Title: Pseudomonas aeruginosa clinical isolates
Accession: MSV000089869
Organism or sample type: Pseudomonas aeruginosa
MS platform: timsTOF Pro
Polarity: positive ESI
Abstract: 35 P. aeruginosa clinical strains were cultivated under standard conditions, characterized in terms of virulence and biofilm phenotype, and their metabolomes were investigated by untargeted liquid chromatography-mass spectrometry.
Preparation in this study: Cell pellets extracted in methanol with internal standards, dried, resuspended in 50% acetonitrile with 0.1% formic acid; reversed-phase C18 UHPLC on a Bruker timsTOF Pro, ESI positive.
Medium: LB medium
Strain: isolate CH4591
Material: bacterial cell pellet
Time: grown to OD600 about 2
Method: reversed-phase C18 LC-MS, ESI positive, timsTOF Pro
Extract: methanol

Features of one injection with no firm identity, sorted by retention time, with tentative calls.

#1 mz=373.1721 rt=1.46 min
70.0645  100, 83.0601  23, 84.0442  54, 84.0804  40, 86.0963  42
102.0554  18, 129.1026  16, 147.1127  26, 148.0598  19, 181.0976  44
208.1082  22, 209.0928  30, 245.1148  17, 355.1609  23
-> [M+H]+ of C15H24N4O7; a weak lead is Gln-Pro-Glu, NC(=O)CCC(N)C(=O)N1CCCC1C(=O)NC(CCC(=O)O)C(=O)O or something close to it.
Annotated peaks: 355.1609: C15H23N4O6+ (H2O lost); 209.0928: C10H13N2O3+ (C5H12N2O4 lost); 208.1082: C10H14N3O2+ (C5H11NO5 lost); 181.0976: C9H13N2O2+ (C6H12N2O5 lost); 148.0598: C5H10NO4+; 147.1127: C6H15N2O2+; 129.1026: C6H13N2O+; 102.0554: C4H8NO2+; 86.0963: C5H12N+; 84.0804: C5H10N+; 84.0442: C4H6NO+; 83.0601: C4H7N2+; 70.0645: C4H8N+
Chance of each structure for C15H24N4O7 [M+H]+: 0.37 Gln-Pro-Glu, NC(=O)CCC(N)C(=O)N1CCCC1C(=O)NC(CCC(=O)O)C(=O)O; 0.63 none of these

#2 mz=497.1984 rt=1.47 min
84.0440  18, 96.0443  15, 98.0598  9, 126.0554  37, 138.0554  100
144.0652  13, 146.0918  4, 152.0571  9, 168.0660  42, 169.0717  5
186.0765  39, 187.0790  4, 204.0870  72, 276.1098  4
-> [M+H]+ of C19H32N2O13; probably (NAG)(NAM)-None, CC(=O)NC1C(OC2C(CO)OC(O)C(NC(C)=O)C2OC(C)C(=O)O)OC(CO)C(O)C1O or a near isomer. Likely class: Organooxygen compounds.
Annotated peaks: 204.0870: C8H14NO5+; 186.0765: C8H12NO4+; 168.0660: C8H10NO3+; 144.0652: C6H10NO3+; 138.0554: C7H8NO2+; 126.0554: C6H8NO2+; 98.0598: C5H8NO+; 96.0443: C5H6NO+; 84.0440: C4H6NO+
Chance of each structure for C19H32N2O13 [M+H]+: 0.12 (NAG)(NAM)-None, CC(=O)NC1C(OC2C(CO)OC(O)C(NC(C)=O)C2OC(C)C(=O)O)OC(CO)C(O)C1O; 0.12 beta-MurNAc-(1->4)-GlcpNAc, CC(=O)NC1C(O)OC(CO)C(OC2OC(CO)C(O)C(OC(C)C(=O)O)C2NC(C)=O)C1O; 0.76 none of these

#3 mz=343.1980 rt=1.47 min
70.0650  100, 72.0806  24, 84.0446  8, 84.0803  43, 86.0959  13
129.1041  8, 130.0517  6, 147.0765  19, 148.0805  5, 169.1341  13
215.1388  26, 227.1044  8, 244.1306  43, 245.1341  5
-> [M+H]+ of C15H26N4O5; a weak lead is Val-Pro-Gln, CC(C)C(N)C(=O)N1CCCC1C(=O)NC(CCC(N)=O)C(=O)O or something close to it. Likely class: Carboxylic acids and derivatives.
Annotated peaks: 215.1388: C10H19N2O3+ (C5H8N2O2 lost); 169.1341: C9H17N2O+ (C6H10N2O4 lost); 147.0765: C5H11N2O3+ (C10H16N2O2 lost); 86.0959: C5H12N+; 84.0803: C5H10N+; 84.0446: C4H6NO+; 72.0806: C4H10N+; 70.0650: C4H8N+
Chance of each structure for C15H26N4O5 [M+H]+: 0.39 Val-Pro-Gln, CC(C)C(N)C(=O)N1CCCC1C(=O)NC(CCC(N)=O)C(=O)O; 0.61 none of these

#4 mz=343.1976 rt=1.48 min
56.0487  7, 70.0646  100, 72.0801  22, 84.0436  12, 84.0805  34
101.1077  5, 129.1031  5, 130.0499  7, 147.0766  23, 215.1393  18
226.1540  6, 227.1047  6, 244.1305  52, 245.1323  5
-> [M+H]+ of C15H26N4O5; a weak lead is Val-Pro-Gln, CC(C)C(N)C(=O)N1CCCC1C(=O)NC(CCC(N)=O)C(=O)O or something close to it. Likely class: Carboxylic acids and derivatives.
Annotated peaks: 244.1305: C10H18N3O4+ (C5H9NO lost); 215.1393: C10H19N2O3+ (C5H8N2O2 lost); 147.0766: C5H11N2O3+ (C10H16N2O2 lost); 130.0499: C5H8NO3+; 129.1031: C6H13N2O+; 101.1077: C5H13N2+; 84.0805: C5H10N+; 84.0436: C4H6NO+; 72.0801: C4H10N+; 70.0646: C4H8N+; 56.0487: C3H6N+
Chance of each structure for C15H26N4O5 [M+H]+: 0.39 Val-Pro-Gln, CC(C)C(N)C(=O)N1CCCC1C(=O)NC(CCC(N)=O)C(=O)O; 0.61 none of these

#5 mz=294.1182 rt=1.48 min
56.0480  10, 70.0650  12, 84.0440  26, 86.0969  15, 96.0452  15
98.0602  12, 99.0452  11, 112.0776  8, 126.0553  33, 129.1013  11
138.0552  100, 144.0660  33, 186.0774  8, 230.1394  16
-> [M+H]+ of C11H19NO8; best candidate, uncertain: N-Acetylmuramic Acid, CC(=O)NC1C(O)OC(CO)C(O)C1OC(C)C(=O)O. Likely class: Organooxygen compounds.
Annotated peaks: 186.0774: C8H12NO4+ (C3H8O4 lost); 144.0660: C6H10NO3+ (C5H10O5 lost); 138.0552: C7H8NO2+ (C4H12O6 lost); 126.0553: C6H8NO2+ (C5H12O6 lost); 99.0452: C5H7O2+ (C6H13NO6 lost); 98.0602: C5H8NO+ (C6H12O7 lost); 96.0452: C5H6NO+ (C6H14O7 lost); 86.0969: C5H12N+; 84.0440: C4H6NO+; 70.0650: C4H8N+
Chance of each structure for C11H19NO8 [M+H]+: 0.64 N-Acetylmuramic Acid, CC(=O)NC1C(O)OC(CO)C(O)C1OC(C)C(=O)O; 0.36 none of these

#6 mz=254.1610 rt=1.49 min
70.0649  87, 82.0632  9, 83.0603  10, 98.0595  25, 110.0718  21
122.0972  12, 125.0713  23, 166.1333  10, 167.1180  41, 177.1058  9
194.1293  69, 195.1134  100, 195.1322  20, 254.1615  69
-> [M+H]+ of C11H19N5O2; a weak lead is Verpacamide A, NC(N)=NCCCC1NC(=O)C2CCCN2C1=O or something close to it. Likely class: Carboxylic acids and derivatives.
Annotated peaks: 254.1615: precursor; 195.1134: C10H15N2O2+ (CH5N3 lost); 194.1293: C10H16N3O+ (CH4N2O lost); 167.1180: C9H15N2O+ (C2H5N3O lost); 166.1333: C9H16N3+ (C2H4N2O2 lost); 125.0713: C6H9N2O+ (C5H11N3O lost); 122.0972: C8H12N+ (C3H8N4O2 lost); 110.0718: C5H8N3+ (C6H12N2O2 lost); 98.0595: C5H8NO+ (C6H12N4O lost); 83.0603: C4H7N2+ (C7H13N3O2 lost); 70.0649: C4H8N+ (C7H12N4O2 lost)
Chance of each structure for C11H19N5O2 [M+H]+: 0.38 Verpacamide A, NC(N)=NCCCC1NC(=O)C2CCCN2C1=O; 0.62 none of these

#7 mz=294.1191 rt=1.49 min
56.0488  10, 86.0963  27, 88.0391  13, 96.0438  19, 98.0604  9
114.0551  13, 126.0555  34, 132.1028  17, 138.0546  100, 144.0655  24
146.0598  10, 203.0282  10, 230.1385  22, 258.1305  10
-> [M+H]+ of C11H19NO8; best candidate, uncertain: N-Acetylmuramic Acid, CC(=O)NC1C(O)OC(CO)C(O)C1OC(C)C(=O)O.
Annotated peaks: 146.0598: C9H8NO+ (C2H12O7 lost); 144.0655: C6H10NO3+ (C5H10O5 lost); 138.0546: C7H8NO2+ (C4H12O6 lost); 132.1028: C6H14NO2+ (C5H6O6 lost); 126.0555: C6H8NO2+ (C5H12O6 lost); 114.0551: C5H8NO2+ (C6H12O6 lost); 98.0604: C5H8NO+ (C6H12O7 lost); 96.0438: C5H6NO+ (C6H14O7 lost); 88.0391: C3H6NO2+; 86.0963: C5H12N+; 56.0488: C3H6N+
Chance of each structure for C11H19NO8 [M+H]+: 0.68 N-Acetylmuramic Acid, CC(=O)NC1C(O)OC(CO)C(O)C1OC(C)C(=O)O; 0.32 none of these

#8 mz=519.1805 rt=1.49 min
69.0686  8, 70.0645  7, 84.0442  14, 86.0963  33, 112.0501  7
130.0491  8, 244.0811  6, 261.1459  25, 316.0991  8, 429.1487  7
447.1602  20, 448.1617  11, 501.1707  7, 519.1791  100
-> [M+Na]+ of C19H32N2O13; a weak lead is (NAG)(NAM)-None, CC(=O)NC1C(OC2C(CO)OC(O)C(NC(C)=O)C2OC(C)C(=O)O)OC(CO)C(O)C1O or something close to it.
Annotated peaks: 519.1791: precursor; 501.1707: C19H30N2NaO12+ (H2O lost); 429.1487: C16H26N2NaO10+ (C3H6O3 lost); 244.0811: C10H14NO6+; 86.0963: C5H12N+; 84.0442: C4H6NO+; 70.0645: C4H8N+
Chance of each structure for C19H32N2O13 [M+Na]+: 0.35 (NAG)(NAM)-None, CC(=O)NC1C(OC2C(CO)OC(O)C(NC(C)=O)C2OC(C)C(=O)O)OC(CO)C(O)C1O; 0.10 beta-MurNAc-(1->4)-GlcpNAc, CC(=O)NC1C(O)OC(CO)C(OC2OC(CO)C(O)C(OC(C)C(=O)O)C2NC(C)=O)C1O; 0.03 CC(=O)NC1C(OC(=O)C(C)OC2C(O)C(CO)OC(O)C2NC(C)=O)OC(CO)C(O)C1O; 0.52 none of these
